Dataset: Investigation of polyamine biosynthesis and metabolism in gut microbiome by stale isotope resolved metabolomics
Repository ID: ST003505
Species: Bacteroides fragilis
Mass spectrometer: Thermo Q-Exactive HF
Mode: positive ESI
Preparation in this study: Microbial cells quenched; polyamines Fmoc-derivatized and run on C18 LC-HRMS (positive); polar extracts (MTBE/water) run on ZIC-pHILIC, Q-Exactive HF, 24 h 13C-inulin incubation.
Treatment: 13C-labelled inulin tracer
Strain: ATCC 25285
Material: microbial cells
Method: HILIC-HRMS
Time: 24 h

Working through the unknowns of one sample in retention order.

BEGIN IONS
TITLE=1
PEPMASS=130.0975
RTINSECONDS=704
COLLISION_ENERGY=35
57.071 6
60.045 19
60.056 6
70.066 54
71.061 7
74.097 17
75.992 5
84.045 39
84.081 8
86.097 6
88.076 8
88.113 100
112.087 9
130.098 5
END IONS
Best ion formula, uncertain: C5H12N3O+. May be an in-source fragment. Estimated probability 0.88. The spectrum may be mixed.
Peaks: 130.098 C5H12N3O+ precursor | 112.087 C5H10N3+ (loss of H2O) | 88.076 C4H10NO+ (loss of CH2N2) | 84.045 C4H6NO+ (loss of CH6N2) | 74.097 C4H12N+ (loss of CN2O) | 71.061 C3H7N2+ (loss of C2H5NO) | 70.066 C4H8N+ (loss of CH4N2O) | 60.045 C2H6NO+ (loss of C3H6N2) | 57.071 C4H9+ (loss of CH3N3O)

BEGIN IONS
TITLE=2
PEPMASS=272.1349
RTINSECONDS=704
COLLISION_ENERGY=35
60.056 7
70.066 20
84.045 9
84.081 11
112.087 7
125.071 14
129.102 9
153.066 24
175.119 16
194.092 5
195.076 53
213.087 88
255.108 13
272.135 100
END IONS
Ion C10H18N5O4+, likely [M+H]+ of C10H17N5O4; structure open. Class: Carboxylic acids and derivatives. Estimated probability 0.85.
Peaks: 272.135 C10H18N5O4+ precursor | 213.087 C9H13N2O4+ (loss of CH5N3) | 195.076 C9H11N2O3+ (loss of CH7N3O) | 194.092 C9H12N3O2+ (loss of CH6N2O2) | 175.119 C6H15N4O2+ (loss of C4H3NO2) | 153.066 C7H9N2O2+ | 129.102 C6H13N2O+ | 125.071 C6H9N2O+ | 112.087 C5H10N3+ | 84.081 C5H10N+ | 84.045 C4H6NO+ | 70.066 C4H8N+
Candidates for C10H17N5O4 [M+H]+, with the chance of each: cyclo(L-arginyl-aspartyl), N=C(N)NCCCC1NC(=O)C(CC(=O)O)NC1=O (0.30) | other (0.70)

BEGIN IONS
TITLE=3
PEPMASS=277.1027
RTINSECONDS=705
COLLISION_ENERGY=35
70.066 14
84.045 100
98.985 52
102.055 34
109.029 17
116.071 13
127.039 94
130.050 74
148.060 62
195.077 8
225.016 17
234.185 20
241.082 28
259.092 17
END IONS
Tentatively .gamma.-Glutamyl-L-glutamic Acid, NC(CCC(=O)NC(CCC(=O)O)C(=O)O)C(=O)O (C10H16N2O7, [M+H]+). Class: Carboxylic acids and derivatives. Estimated probability 0.53.
Peaks: 241.082 C10H13N2O5+ (loss of 2 H2O) | 195.077 C9H11N2O3+ (loss of CH6O4) | 148.060 C5H10NO4+ | 130.050 C5H8NO3+ | 127.039 C6H7O3+ | 116.071 C5H10NO2+ | 109.029 C6H5O2+ | 102.055 C4H8NO2+ | 84.045 C4H6NO+ | 70.066 C4H8N+
Candidates for C10H16N2O7 [M+H]+, with the chance of each: .gamma.-Glutamyl-L-glutamic Acid, NC(CCC(=O)NC(CCC(=O)O)C(=O)O)C(=O)O (0.53) | Glu-glu, NC(CCC(=O)O)C(=O)NC(CCC(=O)O)C(=O)O (0.06) | other (0.41)

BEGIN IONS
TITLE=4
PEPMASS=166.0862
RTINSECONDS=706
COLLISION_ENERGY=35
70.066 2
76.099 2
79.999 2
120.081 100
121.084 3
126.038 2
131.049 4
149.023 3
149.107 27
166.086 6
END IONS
Ion C9H12NO2+, likely [M+H]+ of C9H11NO2; structure open. A better scan would help confirm this. Estimated probability 0.80.
Peaks: 166.086 C9H12NO2+ precursor | 120.081 C8H10N+ (loss of CH2O2)

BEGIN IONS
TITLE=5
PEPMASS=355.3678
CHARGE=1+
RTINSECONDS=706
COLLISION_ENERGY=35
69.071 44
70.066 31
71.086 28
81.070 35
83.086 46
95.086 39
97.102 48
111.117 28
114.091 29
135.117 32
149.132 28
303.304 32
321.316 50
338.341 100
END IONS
Composition C22H47N2O+; not identified further. Estimated probability 0.98.
Peaks: 149.132 C11H17+ | 135.117 C10H15+ | 114.091 C6H12NO+ | 111.117 C8H15+ | 97.102 C7H13+ | 95.086 C7H11+ | 83.086 C6H11+ | 81.070 C6H9+ | 71.086 C5H11+ | 70.066 C4H8N+ | 69.071 C5H9+

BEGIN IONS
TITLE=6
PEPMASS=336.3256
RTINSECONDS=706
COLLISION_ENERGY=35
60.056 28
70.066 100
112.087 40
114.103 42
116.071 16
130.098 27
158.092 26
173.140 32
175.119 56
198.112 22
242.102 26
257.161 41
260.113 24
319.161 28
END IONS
Composition C22H42NO+; not identified further. A better scan would help confirm this. Some main peaks are unassigned, so the spectrum may be mixed.

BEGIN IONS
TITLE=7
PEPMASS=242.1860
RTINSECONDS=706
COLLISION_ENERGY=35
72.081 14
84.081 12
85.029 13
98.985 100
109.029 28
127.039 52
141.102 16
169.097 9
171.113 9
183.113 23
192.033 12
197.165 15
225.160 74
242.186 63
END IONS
Ion C12H24N3O2+, likely [M+H]+ of C12H23N3O2; structure open. Estimated probability 0.85. The spectrum may be mixed.
Peaks: 242.186 C12H24N3O2+ precursor | 225.160 C12H21N2O2+ (loss of NH3) | 197.165 C11H21N2O+ (loss of CH3NO) | 183.113 C9H15N2O2+ (loss of C3H9N) | 171.113 C8H15N2O2+ (loss of C4H9N) | 169.097 C8H13N2O2+ (loss of C4H11N) | 141.102 C7H13N2O+ | 109.029 C6H5O2+ | 85.029 C4H5O2+ | 84.081 C5H10N+ | 72.081 C4H10N+
Candidates for C12H23N3O2 [M+H]+, with the chance of each: 3-(4-aminobutyl)-6-(2-methylpropyl)piperazine-2,5-dione, CC(C)CC1NC(=O)C(CCCCN)NC1=O (0.13) | other (0.87)

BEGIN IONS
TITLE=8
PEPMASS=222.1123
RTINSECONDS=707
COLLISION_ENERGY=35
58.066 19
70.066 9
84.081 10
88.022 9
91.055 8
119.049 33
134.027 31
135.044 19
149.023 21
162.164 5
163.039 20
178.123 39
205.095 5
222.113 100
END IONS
Composition C12H16NO3+; not identified further. A better scan would help confirm this. Estimated probability 0.97.
Peaks: 222.113 C12H16NO3+ precursor | 178.123 C11H16NO+ (loss of CO2) | 163.039 C9H7O3+ (loss of C3H9N) | 149.023 C8H5O3+ (loss of C4H11N) | 135.044 C8H7O2+ (loss of C4H9NO) | 119.049 C8H7O+ | 91.055 C7H7+ | 84.081 C5H10N+ | 70.066 C4H8N+ | 58.066 C3H8N+

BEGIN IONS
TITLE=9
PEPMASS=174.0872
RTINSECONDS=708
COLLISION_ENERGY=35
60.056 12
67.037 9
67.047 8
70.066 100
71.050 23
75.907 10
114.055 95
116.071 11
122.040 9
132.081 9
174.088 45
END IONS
Tentatively 2-oxoarginine, N=C(N)NCCCC(=O)C(=O)O or a related isomer (C6H11N3O3, [M+H]+). Estimated probability 0.51.
Peaks: 174.088 C6H12N3O3+ precursor | 116.071 C5H10NO2+ (loss of CH2N2O) | 114.055 C5H8NO2+ (loss of CH4N2O) | 71.050 C4H7O+ | 70.066 C4H8N+
Candidates for C6H11N3O3 [M+H]+, with the chance of each: 2-oxoarginine, N=C(N)NCCCC(=O)C(=O)O (0.40) | other (0.60)

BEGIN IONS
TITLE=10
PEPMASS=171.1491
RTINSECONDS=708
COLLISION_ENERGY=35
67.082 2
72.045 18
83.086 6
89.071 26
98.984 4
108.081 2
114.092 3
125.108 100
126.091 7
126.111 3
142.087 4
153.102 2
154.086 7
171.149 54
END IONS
Ion C9H19N2O+, likely [M+H]+ of C9H18N2O; structure open. Estimated probability 0.80. The spectrum may be mixed.
Peaks: 171.149 C9H19N2O+ precursor | 126.091 C7H12NO+ (loss of C2H7N) | 125.108 C7H13N2+ (loss of C2H6O) | 89.071 C3H9N2O+ (loss of C6H10) | 83.086 C6H11+ (loss of C3H8N2O) | 72.045 C3H6NO+ (loss of C6H13N)

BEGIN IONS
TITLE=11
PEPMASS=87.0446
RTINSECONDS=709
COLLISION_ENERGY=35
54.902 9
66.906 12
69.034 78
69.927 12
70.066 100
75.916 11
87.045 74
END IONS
Precursor loses H2O to 69.034.

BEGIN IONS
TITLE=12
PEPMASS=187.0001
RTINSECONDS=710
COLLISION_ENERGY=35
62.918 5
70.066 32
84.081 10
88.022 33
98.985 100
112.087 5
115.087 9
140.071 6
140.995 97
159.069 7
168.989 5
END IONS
Precursor loses CH2O2 to 140.995.

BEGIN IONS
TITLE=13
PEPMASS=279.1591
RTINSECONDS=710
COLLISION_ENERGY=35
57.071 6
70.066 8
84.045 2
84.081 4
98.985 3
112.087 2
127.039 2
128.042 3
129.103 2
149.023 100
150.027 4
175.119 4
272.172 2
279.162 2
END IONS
Tentatively Diisobutyl phthalate, CC(C)COC(=O)c1ccccc1C(=O)OCC(C)C or a related isomer (C16H22O4, [M+H]+). Class: Benzene and substituted derivatives. Estimated probability 0.59.
Peaks: 279.162 C16H23O4+ precursor | 149.023 C8H5O3+ | 57.071 C4H9+
Candidates for C16H22O4 [M+H]+, with the chance of each: Dibutyl phthalate, CCCCOC(=O)c1ccccc1C(=O)OCCCC (0.30) | Diisobutyl phthalate, CC(C)COC(=O)c1ccccc1C(=O)OCC(C)C (0.10) | Octyl hydrogen phthalate, CCCCCCCCOC(=O)c1ccccc1C(=O)O (0.04) | other (0.56)

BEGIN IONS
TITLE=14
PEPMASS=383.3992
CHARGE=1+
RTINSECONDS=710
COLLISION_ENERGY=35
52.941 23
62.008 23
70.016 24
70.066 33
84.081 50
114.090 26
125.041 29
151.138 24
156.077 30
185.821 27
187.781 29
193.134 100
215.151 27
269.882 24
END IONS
Best ion formula, uncertain: C24H51N2O+. This ion alone may not settle the call. Some main peaks are unassigned, so the spectrum may be mixed.

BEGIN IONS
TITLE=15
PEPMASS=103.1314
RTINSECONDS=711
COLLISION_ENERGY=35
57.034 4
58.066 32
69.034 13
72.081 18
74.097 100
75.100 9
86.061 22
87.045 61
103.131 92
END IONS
Unknown.

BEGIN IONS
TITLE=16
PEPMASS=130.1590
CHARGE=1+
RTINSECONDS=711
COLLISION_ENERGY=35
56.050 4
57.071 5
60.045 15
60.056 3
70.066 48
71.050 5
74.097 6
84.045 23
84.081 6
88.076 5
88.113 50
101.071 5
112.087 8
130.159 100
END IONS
Composition C8H20N+; not identified further.

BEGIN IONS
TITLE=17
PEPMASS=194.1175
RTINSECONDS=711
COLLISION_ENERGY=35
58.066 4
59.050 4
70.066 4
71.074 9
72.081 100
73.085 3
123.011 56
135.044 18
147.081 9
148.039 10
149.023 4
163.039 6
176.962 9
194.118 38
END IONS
Low-mass fragments fit 72.081 C4H10N+. The spectrum may be mixed.

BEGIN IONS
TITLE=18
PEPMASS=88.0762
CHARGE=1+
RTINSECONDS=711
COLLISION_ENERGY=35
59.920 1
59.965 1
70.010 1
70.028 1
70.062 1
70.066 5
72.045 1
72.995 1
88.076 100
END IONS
Precursor loses H2O to 70.066. Low-mass fragments fit 72.045 C3H6NO+, 70.066 C4H8N+. Commonly read as 70.066 (proline immonium), though other structures fit.

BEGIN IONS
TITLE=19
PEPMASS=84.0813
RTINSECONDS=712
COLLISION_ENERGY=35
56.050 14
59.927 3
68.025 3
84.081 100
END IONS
Best ion formula, uncertain: C5H10N+. Estimated probability 0.72.
Peaks: 84.081 C5H10N+ precursor | 56.050 C3H6N+ (loss of C2H4)

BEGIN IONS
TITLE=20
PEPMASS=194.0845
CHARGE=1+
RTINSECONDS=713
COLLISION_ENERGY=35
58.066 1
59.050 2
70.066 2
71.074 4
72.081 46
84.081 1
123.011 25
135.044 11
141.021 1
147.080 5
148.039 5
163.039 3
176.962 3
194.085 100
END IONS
Best ion formula, uncertain: C7H16NO3S+. Estimated probability 0.77.
Peaks: 194.085 C7H16NO3S+ precursor | 123.011 C3H7O3S+ (loss of C4H9N) | 72.081 C4H10N+ | 70.066 C4H8N+ | 59.050 C3H7O+

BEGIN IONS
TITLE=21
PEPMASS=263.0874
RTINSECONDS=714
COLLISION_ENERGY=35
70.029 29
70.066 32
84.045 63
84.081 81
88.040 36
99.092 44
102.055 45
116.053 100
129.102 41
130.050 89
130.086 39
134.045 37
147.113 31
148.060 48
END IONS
Ion C9H15N2O7+, likely [M+H]+ of C9H14N2O7; structure open. Estimated probability 0.99.
Peaks: 148.060 C5H10NO4+ | 147.113 C6H15N2O2+ | 134.045 C4H8NO4+ | 130.086 C6H12NO2+ | 130.050 C5H8NO3+ | 129.102 C6H13N2O+ | 102.055 C4H8NO2+ | 99.092 C5H11N2+ | 88.040 C3H6NO2+ | 84.081 C5H10N+ | 84.045 C4H6NO+ | 70.066 C4H8N+ | 70.029 C3H4NO+

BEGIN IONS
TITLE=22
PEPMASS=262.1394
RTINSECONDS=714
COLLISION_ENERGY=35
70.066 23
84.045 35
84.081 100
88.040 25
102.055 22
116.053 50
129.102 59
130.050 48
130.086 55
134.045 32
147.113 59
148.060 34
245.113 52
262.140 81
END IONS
Likely Alpha-Aspartyl-lysine, NCCCCC(NC(=O)C(N)CC(=O)O)C(=O)O or a close isomer (C10H19N3O5, [M+H]+). Class: Carboxylic acids and derivatives. Estimated probability 0.70.
Peaks: 262.140 C10H20N3O5+ precursor | 245.113 C10H17N2O5+ (loss of NH3) | 148.060 C5H10NO4+ | 147.113 C6H15N2O2+ | 134.045 C4H8NO4+ | 130.086 C6H12NO2+ | 130.050 C5H8NO3+ | 129.102 C6H13N2O+ | 102.055 C4H8NO2+ | 88.040 C3H6NO2+ | 84.081 C5H10N+ | 84.045 C4H6NO+ | 70.066 C4H8N+

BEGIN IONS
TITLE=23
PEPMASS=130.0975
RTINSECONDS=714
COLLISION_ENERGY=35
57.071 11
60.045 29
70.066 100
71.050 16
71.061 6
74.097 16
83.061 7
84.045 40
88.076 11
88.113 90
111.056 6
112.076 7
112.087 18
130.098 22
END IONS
Best ion formula, uncertain: C5H12N3O+. Estimated probability 0.88. The spectrum may be mixed.
Peaks: 130.098 C5H12N3O+ precursor | 112.087 C5H10N3+ (loss of H2O) | 88.076 C4H10NO+ (loss of CH2N2) | 84.045 C4H6NO+ (loss of CH6N2) | 83.061 C4H7N2+ (loss of CH5NO) | 74.097 C4H12N+ (loss of CN2O) | 71.061 C3H7N2+ (loss of C2H5NO) | 71.050 C4H7O+ (loss of CH5N3) | 70.066 C4H8N+ (loss of CH4N2O) | 60.045 C2H6NO+ (loss of C3H6N2) | 57.071 C4H9+ (loss of CH3N3O)

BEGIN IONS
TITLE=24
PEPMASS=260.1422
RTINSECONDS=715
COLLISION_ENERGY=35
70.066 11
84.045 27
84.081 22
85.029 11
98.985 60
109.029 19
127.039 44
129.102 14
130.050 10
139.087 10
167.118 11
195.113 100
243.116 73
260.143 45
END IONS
Best ion formula, uncertain: C11H22N3O2S+. Estimated probability 0.50.
Peaks: 260.143 C11H22N3O2S+ precursor | 243.116 C11H19N2O2S+ (loss of NH3) | 195.113 C10H15N2O2+ (loss of CH7NS) | 167.118 C9H15N2O+ (loss of C2H7NOS) | 139.087 C7H11N2O+ | 129.102 C6H13N2O+ | 109.029 C6H5O2+ | 85.029 C4H5O2+ | 84.081 C5H10N+ | 84.045 C4H6NO+ | 70.066 C4H8N+

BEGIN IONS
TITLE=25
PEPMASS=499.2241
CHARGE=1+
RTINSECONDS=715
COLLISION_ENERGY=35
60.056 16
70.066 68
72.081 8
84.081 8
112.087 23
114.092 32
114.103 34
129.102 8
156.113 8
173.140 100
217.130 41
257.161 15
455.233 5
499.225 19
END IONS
Ion C18H35N4O12+, likely [M+H]+ of C18H34N4O12; structure open. Estimated probability 0.81.
Peaks: 499.225 C18H35N4O12+ precursor | 257.161 C11H21N4O3+ | 217.130 C8H17N4O3+ | 173.140 C7H17N4O+ | 156.113 C7H14N3O+ | 129.102 C6H13N2O+ | 114.103 C5H12N3+ | 114.092 C6H12NO+ | 112.087 C5H10N3+ | 84.081 C5H10N+ | 72.081 C4H10N+ | 70.066 C4H8N+

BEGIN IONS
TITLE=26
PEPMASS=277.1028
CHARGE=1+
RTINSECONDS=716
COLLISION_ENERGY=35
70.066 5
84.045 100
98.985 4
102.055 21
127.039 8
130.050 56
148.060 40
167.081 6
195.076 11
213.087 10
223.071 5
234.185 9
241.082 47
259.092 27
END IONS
Tentatively Glu-glu, NC(CCC(=O)O)C(=O)NC(CCC(=O)O)C(=O)O or a related isomer (C10H16N2O7, [M+H]+). Class: Carboxylic acids and derivatives. Estimated probability 0.64.
Peaks: 259.092 C10H15N2O6+ (loss of H2O) | 241.082 C10H13N2O5+ (loss of 2 H2O) | 223.071 C10H11N2O4+ (loss of 3 H2O) | 213.087 C9H13N2O4+ (loss of CH2O2 + H2O) | 195.076 C9H11N2O3+ (loss of CH6O4) | 167.081 C8H11N2O2+ | 148.060 C5H10NO4+ | 130.050 C5H8NO3+ | 127.039 C6H7O3+ | 102.055 C4H8NO2+ | 84.045 C4H6NO+ | 70.066 C4H8N+
Candidates for C10H16N2O7 [M+H]+, with the chance of each: Glu-glu, NC(CCC(=O)O)C(=O)NC(CCC(=O)O)C(=O)O (0.64) | .gamma.-Glutamyl-L-glutamic Acid, NC(CCC(=O)NC(CCC(=O)O)C(=O)O)C(=O)O (0.03) | other (0.33)

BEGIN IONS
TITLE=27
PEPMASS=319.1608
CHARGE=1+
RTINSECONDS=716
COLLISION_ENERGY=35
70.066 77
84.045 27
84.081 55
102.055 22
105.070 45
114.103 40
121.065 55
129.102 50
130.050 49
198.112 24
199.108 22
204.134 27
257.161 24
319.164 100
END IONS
Composition C12H23N4O6+; not identified further. A better scan would help confirm this. Estimated probability 0.93.
Peaks: 319.164 C12H23N4O6+ precursor | 257.161 C11H21N4O3+ (loss of CH2O3) | 204.134 C8H18N3O3+ | 199.108 C9H15N2O3+ | 198.112 C10H16NO3+ | 130.050 C5H8NO3+ | 129.102 C6H13N2O+ | 121.065 C8H9O+ | 114.103 C5H12N3+ | 105.070 C8H9+ | 102.055 C4H8NO2+ | 84.081 C5H10N+ | 84.045 C4H6NO+ | 70.066 C4H8N+

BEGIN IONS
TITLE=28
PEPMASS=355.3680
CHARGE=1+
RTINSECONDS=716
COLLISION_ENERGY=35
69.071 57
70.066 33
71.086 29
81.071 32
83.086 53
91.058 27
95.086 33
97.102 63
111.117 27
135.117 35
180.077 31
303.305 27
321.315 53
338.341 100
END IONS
Ion C22H47N2O+, likely [M+NH4]+ of C22H43NO; structure open. Estimated probability 0.81.
Peaks: 338.341 C22H44NO+ (loss of NH3) | 135.117 C10H15+ | 111.117 C8H15+ | 97.102 C7H13+ | 95.086 C7H11+ | 83.086 C6H11+ | 81.071 C6H9+ | 71.086 C5H11+ | 70.066 C4H8N+ | 69.071 C5H9+

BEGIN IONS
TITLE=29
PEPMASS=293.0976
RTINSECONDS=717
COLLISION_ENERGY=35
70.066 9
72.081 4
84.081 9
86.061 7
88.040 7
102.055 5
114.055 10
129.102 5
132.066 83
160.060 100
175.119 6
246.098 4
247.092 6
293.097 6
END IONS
Likely EDTA, O=C(O)CN(CCN(CC(=O)O)CC(=O)O)CC(=O)O (C10H16N2O8, [M+H]+). Class: Carboxylic acids and derivatives. Estimated probability 0.89.
Peaks: 293.097 C10H17N2O8+ precursor | 160.060 C6H10NO4+ (piece *CCN(CC(=O)O)CC(=O)O) | 132.066 C5H10NO3+ | 129.102 C6H13N2O+ | 114.055 C5H8NO2+ | 102.055 C4H8NO2+ | 88.040 C3H6NO2+ | 86.061 C4H8NO+ | 84.081 C5H10N+ | 72.081 C4H10N+ | 70.066 C4H8N+
Candidates for C10H16N2O8 [M+H]+, with the chance of each: EDTA, O=C(O)CN(CCN(CC(=O)O)CC(=O)O)CC(=O)O (0.89) | other (0.11)
